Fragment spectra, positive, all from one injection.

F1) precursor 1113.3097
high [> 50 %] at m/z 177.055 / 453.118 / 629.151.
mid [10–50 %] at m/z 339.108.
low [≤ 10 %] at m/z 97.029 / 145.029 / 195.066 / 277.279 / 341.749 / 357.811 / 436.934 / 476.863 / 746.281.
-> Ion formula probably C52H57O27+. Confidence 0.58. Elutes at 5.2 min.
Assigned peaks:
- m/z 145.029 C9H5O2+
- m/z 177.055 C10H9O3+
- m/z 339.108 C16H19O8+
- m/z 453.118 C24H21O9+
- m/z 629.151 C30H29O15+

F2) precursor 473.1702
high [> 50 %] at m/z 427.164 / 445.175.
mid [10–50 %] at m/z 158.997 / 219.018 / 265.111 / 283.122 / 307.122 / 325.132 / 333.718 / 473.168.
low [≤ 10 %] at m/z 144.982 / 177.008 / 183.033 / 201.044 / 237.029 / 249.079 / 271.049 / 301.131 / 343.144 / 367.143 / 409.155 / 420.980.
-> Reads as metal adduct ion. Confidence 0.50. Elutes at 3.8 min.

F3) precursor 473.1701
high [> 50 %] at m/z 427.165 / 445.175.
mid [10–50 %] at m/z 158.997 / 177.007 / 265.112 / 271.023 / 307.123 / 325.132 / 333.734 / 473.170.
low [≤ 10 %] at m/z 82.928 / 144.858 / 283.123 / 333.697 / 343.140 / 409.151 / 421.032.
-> Reads as metal adduct ion. Confidence 0.50. Elutes at 3.8 min.

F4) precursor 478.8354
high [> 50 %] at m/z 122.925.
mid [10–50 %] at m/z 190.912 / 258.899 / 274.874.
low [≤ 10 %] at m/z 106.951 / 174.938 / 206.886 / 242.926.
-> Reads as inorganic or metal-containing ion. Confidence 0.80. Elutes at 1.8 min.

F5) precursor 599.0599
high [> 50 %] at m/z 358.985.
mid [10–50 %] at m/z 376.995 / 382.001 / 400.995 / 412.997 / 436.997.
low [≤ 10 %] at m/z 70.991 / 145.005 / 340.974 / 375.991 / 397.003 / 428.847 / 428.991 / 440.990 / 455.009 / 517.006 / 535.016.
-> Tentative formulas, best first: C15H24N2O21P+, score 0.14. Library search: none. Elutes at 4.8 min.

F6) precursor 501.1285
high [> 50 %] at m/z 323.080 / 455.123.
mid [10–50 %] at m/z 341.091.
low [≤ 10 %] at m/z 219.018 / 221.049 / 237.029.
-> Neutral losses: CH2O2 to 455.123. Tentative formulas, best first: C19H25N4O10S+, score 0.36. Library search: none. Elutes at 4.2 min.

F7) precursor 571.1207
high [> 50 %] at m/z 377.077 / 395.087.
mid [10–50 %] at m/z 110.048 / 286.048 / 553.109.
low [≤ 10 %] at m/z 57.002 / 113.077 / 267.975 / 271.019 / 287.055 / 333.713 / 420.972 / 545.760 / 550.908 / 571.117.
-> Neutral losses: H2O to 553.109, C6H8O6 to 395.087. No formula scored well. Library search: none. Elutes at 3.9 min.

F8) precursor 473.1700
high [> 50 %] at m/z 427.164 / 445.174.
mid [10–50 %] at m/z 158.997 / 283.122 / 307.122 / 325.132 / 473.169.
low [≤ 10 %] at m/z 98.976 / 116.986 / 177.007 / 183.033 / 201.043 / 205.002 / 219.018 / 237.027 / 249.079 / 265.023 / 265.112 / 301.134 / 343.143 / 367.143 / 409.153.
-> Reads as metal adduct ion. Confidence 0.50. Elutes at 3.8 min.

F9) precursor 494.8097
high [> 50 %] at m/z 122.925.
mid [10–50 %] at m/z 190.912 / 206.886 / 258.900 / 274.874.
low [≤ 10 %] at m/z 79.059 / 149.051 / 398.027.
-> Reads as inorganic or metal-containing ion. Confidence 0.80. Elutes at 1.8 min.

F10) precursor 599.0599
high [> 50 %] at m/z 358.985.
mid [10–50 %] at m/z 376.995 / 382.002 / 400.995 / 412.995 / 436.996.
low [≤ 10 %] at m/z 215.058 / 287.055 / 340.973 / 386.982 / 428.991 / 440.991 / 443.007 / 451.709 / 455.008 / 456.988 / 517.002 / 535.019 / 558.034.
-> Tentative formulas, best first: C15H24N2O21P+, score 0.10. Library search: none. Elutes at 4.6 min.

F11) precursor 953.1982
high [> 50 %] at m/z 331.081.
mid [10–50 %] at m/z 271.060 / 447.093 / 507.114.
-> Ion formula probably C44H41O24+. Confidence 0.73. Elutes at 4.9 min.
Assigned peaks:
- m/z 271.060 C15H11O5+
- m/z 331.081 C17H15O7+
- m/z 447.093 C21H19O11+
- m/z 507.114 C23H23O13+

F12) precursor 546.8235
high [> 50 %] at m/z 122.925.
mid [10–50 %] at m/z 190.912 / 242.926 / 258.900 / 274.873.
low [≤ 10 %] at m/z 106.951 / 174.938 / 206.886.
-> Reads as inorganic or metal-containing ion. Confidence 0.80. Elutes at 1.8 min.

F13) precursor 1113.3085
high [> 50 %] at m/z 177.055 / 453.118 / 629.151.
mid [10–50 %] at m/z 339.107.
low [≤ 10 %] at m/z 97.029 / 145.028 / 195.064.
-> Ion formula probably C52H57O27+. Confidence 0.58. Elutes at 5.2 min.
Assigned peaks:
- m/z 177.055 C10H9O3+
- m/z 339.107 C16H19O8+
- m/z 453.118 C24H21O9+
- m/z 629.151 C30H29O15+

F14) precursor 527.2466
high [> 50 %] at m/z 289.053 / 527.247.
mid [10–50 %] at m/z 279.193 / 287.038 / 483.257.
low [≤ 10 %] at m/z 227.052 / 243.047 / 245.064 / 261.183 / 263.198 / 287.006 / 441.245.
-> Ion C24H40NaO11+, likely [M+Na]+ of C24H40O11; structure open. Confidence 0.89. Elutes at 5.1 min.
Assigned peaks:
- m/z 243.047 C8H12NaO7+
- m/z 245.064 C8H14NaO7+
- m/z 263.198 C15H28NaO2+
- m/z 279.193 C15H28NaO3+
- m/z 287.038 C9H12NaO9+
- m/z 289.053 C9H14NaO9+
- m/z 441.245 C21H38NaO8+ (C3H2O3 lost)
- m/z 483.257 C23H40NaO9+ (CO2 lost)
- m/z 527.247 C24H40NaO11+ (precursor)

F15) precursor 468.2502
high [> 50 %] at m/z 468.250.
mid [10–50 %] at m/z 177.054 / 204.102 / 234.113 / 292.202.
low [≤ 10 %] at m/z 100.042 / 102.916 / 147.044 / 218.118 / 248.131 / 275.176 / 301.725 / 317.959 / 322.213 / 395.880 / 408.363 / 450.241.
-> [M+H]+ of C26H33N3O5; a weak lead is COc1cc(C=CC(=O)NCCCCNCCCNC(=O)C=Cc2ccc(O)cc2)ccc1O or something close to it. Confidence 0.52. Elutes at 4.3 min.
Candidates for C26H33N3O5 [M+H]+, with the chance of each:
- COc1cc(C=CC(=O)NCCCCNCCCNC(=O)C=Cc2ccc(O)cc2)ccc1O, p=4%
- COc1cc(C=CC(=O)NCCCN(CCCCN)C(=O)C=Cc2ccc(O)cc2)ccc1O, p=4%
- COc1cc(C=CC(=O)NCCCNCCCCNC(=O)C=Cc2ccc(O)cc2)ccc1O, p=3%
- COc1cc(C=CC(=O)N(CCCCN)CCCNC(=O)C=Cc2ccc(O)cc2)ccc1O, p=3%
- not listed, p=86%
Assigned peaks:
- m/z 147.044 C9H7O2+
- m/z 177.054 C10H9O3+
- m/z 204.102 C12H14NO2+
- m/z 218.118 C13H16NO2+
- m/z 234.113 C13H16NO3+
- m/z 248.131 C17H16N2+•
- m/z 275.176 C16H23N2O2+
- m/z 292.202 C16H26N3O2+
- m/z 322.213 C17H28N3O3+
- m/z 450.241 C26H32N3O4+ (H2O lost)
- m/z 468.250 C26H34N3O5+ (precursor)

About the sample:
Organism or sample type: Harpagophytum procumbens
Mass spectrometer: Orbitrap Fusion
Setting: botanical garden, adult live plants
Material: flower
Title: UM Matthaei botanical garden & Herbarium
Tags: Plant peptides
